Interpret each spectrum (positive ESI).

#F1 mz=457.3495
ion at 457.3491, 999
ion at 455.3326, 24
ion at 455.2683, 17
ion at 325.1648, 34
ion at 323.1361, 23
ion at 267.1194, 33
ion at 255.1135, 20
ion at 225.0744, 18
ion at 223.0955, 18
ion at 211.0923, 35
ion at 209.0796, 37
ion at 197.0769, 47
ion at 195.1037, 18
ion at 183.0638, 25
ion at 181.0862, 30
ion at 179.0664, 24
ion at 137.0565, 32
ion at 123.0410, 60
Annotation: Not annotated. Elutes at 668 s.

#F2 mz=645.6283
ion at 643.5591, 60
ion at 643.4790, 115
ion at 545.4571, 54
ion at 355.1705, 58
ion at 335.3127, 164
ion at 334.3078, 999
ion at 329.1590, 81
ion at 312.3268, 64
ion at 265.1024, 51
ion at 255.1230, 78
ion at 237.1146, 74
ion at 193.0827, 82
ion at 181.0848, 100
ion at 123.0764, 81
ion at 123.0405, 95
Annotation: [2M+Na]+ of C20H41NO; a weak lead is N-hexyltetradecanamide, CCCCCCCCCCCCCC(=O)NCCCCCC or something close to it. Likely class: Fatty Acyls. This ion alone may not settle the call. Confidence 0.52. Elutes at 554 s.
Peaks: 334.3078 C20H41NNaO+

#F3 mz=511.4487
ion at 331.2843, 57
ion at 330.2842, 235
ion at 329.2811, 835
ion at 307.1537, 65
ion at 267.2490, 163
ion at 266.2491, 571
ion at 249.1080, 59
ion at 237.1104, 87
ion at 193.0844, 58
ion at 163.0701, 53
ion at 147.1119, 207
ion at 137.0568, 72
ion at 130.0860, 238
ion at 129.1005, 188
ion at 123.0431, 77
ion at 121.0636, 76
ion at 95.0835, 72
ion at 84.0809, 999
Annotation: Fragments with one fitting formula: 130.0860 C6H12NO2+, 84.0809 C5H10N+. Often a marker: 84.0809 (lysine or pipecolate immonium); isomers are possible. Elutes at 534 s.

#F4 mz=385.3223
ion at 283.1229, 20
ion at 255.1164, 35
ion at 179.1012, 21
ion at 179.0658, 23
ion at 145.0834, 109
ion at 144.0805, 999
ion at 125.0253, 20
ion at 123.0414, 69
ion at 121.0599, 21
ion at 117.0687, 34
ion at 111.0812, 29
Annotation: Fragments with one fitting formula: 144.0805 C10H10N+. Tentative formulas, best first: C25H41N2O+ 0.30. Elutes at 533 s.

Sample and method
Mass spectrometer: maXis
Preparation in this study: Fatty acids chemically coupled to amines; crude mixtures analysed by LC-MS/MS on a Bruker maXis Q-ToF in positive mode, Kinetex polar C18 column, water/acetonitrile with 0.1% formic acid gradient.
Sample: run type: standard; method: LC-MS/MS positive mode, maXis Q-ToF; material: synthetic N-acyl amide mixture from C15:0 fatty acid
Data set: Synthetic mixtures of acyl amides
Tags: acyl amides, lipid
